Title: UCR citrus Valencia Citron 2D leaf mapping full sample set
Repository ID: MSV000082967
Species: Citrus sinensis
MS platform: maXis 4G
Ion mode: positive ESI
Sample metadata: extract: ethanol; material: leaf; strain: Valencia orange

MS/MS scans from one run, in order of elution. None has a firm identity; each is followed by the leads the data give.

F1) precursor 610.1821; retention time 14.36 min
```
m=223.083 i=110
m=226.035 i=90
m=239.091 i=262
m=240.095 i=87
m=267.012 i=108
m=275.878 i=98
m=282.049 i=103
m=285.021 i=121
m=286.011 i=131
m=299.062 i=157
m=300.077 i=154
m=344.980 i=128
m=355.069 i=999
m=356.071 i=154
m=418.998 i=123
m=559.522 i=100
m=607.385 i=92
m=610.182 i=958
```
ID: Reads as siloxane background ion. This scan alone may not settle the call. Estimated probability 0.93.

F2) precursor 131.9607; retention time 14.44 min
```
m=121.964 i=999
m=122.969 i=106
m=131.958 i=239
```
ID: Reads as inorganic or metal-containing ion. This scan alone may not settle the call. Estimated probability 0.74.

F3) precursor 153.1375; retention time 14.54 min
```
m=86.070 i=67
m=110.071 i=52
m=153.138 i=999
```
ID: Ion formula C9H17N2+; adduct and structure open. This scan alone may not settle the call.

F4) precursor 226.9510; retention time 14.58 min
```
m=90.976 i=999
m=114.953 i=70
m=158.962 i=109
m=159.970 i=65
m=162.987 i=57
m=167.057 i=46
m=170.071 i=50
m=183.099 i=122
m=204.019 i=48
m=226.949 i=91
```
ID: Reads as salt cluster ion (C3HO4F3Na3+). This scan alone may not settle the call. Estimated probability 0.95.

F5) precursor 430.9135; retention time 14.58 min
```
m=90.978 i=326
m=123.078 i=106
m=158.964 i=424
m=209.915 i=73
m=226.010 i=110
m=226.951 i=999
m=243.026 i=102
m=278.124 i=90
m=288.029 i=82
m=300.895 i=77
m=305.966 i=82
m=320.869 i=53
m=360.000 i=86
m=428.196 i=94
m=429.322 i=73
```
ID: Reads as inorganic or metal-containing ion. Estimated probability 0.80.

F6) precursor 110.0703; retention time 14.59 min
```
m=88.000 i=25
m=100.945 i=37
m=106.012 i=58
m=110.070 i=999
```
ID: Ion formula C5H8N3+; adduct and structure open. This scan alone may not settle the call.

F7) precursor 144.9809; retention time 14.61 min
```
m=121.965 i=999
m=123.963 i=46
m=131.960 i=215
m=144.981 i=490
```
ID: Reads as inorganic or metal-containing ion. Estimated probability 0.80.

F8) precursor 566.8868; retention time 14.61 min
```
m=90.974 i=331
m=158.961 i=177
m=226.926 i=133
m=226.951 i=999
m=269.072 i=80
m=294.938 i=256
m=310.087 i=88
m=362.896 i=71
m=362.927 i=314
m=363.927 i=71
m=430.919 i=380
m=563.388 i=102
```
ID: Reads as inorganic or metal-containing ion. Estimated probability 0.80.

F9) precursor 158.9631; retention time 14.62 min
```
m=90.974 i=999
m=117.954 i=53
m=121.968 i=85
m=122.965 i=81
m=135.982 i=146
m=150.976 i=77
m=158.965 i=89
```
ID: Reads as inorganic or metal-containing ion. Estimated probability 0.80.

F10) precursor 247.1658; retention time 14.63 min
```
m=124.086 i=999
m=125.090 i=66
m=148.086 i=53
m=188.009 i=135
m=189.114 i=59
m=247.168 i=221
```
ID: Ion formula C12H19N6+; adduct and structure open. This scan alone may not settle the call. Estimated probability 0.96.
Assigned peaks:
247.168 = precursor
189.114 = C10H13N4+ (loss of C2H6N2)
148.086 = C8H10N3+ (loss of C4H9N3)
124.086 = C6H10N3+

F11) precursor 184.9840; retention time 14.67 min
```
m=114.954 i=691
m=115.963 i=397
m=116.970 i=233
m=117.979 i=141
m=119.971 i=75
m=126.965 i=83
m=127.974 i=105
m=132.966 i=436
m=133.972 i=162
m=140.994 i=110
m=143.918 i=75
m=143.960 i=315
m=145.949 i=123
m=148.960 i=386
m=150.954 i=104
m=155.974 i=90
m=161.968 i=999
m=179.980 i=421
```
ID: Reads as inorganic or metal-containing ion. Estimated probability 0.80.

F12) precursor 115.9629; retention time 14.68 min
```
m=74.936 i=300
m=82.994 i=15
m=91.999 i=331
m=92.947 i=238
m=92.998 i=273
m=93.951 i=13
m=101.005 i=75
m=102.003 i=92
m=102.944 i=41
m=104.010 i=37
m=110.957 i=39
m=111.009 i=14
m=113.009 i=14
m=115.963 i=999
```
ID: Reads as inorganic or metal-containing ion. This scan alone may not settle the call. Estimated probability 0.76.

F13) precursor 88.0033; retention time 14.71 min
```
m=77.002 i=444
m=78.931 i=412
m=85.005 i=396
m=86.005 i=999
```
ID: Reads as inorganic or metal-containing ion. This scan alone may not settle the call. Estimated probability 0.67.

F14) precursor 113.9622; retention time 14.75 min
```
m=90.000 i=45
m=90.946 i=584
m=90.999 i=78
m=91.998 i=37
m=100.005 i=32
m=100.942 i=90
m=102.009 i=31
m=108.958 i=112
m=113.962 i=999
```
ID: Reads as iron adduct ion (FeC2H4NO+). This scan alone may not settle the call. Estimated probability 0.91.

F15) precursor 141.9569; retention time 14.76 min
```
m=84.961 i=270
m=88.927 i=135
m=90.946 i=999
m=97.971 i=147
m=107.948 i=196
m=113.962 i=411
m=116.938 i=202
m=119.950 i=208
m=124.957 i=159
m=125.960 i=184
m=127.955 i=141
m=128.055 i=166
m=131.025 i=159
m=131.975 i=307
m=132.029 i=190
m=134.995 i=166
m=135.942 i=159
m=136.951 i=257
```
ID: Reads as inorganic or metal-containing ion. This scan alone may not settle the call. Estimated probability 0.74.

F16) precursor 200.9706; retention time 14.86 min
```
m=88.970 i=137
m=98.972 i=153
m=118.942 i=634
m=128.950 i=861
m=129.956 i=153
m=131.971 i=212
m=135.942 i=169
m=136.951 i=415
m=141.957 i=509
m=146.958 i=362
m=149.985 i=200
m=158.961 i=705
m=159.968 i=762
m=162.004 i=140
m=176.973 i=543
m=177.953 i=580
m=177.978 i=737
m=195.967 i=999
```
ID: Reads as inorganic or metal-containing ion. Estimated probability 0.80.

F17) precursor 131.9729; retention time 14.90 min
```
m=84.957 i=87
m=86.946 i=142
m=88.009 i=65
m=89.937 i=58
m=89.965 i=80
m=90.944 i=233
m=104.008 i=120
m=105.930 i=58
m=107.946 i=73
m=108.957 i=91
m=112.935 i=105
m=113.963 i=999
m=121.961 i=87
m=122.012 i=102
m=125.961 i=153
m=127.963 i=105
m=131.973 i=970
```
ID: Reads as inorganic or metal-containing ion. Estimated probability 0.80.

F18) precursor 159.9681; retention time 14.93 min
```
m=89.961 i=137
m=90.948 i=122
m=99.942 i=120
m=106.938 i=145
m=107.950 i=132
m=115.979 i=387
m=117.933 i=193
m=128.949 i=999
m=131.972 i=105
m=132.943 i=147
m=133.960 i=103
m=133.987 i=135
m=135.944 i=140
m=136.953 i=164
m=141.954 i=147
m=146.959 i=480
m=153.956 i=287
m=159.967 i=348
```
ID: Reads as inorganic or metal-containing ion. This scan alone may not settle the call. Estimated probability 0.78.

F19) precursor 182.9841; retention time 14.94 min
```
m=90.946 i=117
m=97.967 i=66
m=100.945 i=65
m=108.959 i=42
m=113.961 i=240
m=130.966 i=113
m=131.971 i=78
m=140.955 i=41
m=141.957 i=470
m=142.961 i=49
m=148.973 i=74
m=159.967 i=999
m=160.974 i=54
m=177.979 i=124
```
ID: Reads as inorganic or metal-containing ion. Estimated probability 0.80.

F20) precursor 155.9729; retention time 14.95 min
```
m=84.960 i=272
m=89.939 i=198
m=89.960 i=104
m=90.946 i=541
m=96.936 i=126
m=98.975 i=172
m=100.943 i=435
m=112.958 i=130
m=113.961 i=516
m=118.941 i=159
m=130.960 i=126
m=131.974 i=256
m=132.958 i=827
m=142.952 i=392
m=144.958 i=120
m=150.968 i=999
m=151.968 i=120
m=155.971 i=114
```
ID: Reads as inorganic or metal-containing ion. Estimated probability 0.80.

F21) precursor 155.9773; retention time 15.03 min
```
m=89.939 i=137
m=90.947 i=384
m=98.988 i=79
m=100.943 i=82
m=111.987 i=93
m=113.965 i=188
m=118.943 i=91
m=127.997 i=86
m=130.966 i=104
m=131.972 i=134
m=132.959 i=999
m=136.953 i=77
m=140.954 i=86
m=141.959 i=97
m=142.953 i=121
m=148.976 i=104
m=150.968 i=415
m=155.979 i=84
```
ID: Reads as inorganic or metal-containing ion. This scan alone may not settle the call. Estimated probability 0.59.
